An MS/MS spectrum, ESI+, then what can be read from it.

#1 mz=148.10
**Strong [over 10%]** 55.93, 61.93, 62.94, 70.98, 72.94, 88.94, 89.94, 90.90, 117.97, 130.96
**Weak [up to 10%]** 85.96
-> Likely inorganic or metal-containing ion. This scan alone may not settle the call. Eluted at 1.2 min.

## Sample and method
Instrument: ABI Sciex 5600 TripleTOF
Run type: standard
This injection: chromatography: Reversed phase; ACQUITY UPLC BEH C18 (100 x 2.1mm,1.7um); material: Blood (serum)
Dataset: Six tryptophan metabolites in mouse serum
